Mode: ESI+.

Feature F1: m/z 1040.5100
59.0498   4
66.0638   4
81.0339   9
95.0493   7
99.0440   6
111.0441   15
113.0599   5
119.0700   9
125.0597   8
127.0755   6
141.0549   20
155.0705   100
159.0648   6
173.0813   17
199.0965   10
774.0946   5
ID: Small ions: 155.0705 C8H11O3+, 141.0549 C7H9O3+, 127.0755 C7H11O2+, 125.0597 C7H9O2+, 119.0700 C5H11O3+, 111.0441 C6H7O2+, 99.0440 C5H7O2+, 95.0493 C6H7O+, 81.0339 C5H5O+. Formula: undetermined. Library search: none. Elutes at 310 s.

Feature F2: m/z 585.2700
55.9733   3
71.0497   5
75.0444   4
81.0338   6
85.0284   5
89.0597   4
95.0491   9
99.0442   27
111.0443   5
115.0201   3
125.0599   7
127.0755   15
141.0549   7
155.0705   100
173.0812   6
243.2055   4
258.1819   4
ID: Tentative formulas, best first: C32H41O10+ (score 0.88, explains 89%). If C32H41O10+: fragments: 173.0812 C8H13O4+, 155.0705 C8H11O3+, 141.0549 C7H9O3+, 127.0755 C7H11O2+, 125.0599 C7H9O2+, 111.0443 C6H7O2+, 99.0442 C5H7O2+, 95.0491 C6H7O+, 85.0284 C4H5O2+, 81.0338 C5H5O+, 71.0497 C4H7O+. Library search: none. Elutes at 310 s.

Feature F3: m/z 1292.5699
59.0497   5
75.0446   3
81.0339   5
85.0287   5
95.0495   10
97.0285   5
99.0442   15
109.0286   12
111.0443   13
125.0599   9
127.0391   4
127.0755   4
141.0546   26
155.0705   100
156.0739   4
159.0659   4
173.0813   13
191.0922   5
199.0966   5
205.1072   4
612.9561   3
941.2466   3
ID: Small ions: 173.0813 C8H13O4+, 155.0705 C8H11O3+, 141.0546 C7H9O3+, 125.0599 C7H9O2+, 111.0443 C6H7O2+, 109.0286 C6H5O2+, 99.0442 C5H7O2+, 95.0495 C6H7O+, 85.0287 C4H5O2+, 81.0339 C5H5O+. Formula: undetermined. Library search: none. Elutes at 311 s.

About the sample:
Organism: Homo sapiens
Acquired on: Q Exactive
Time: waking
Extract: 80% methanol
Material: saliva
Project: SEED - Saliva Dataset
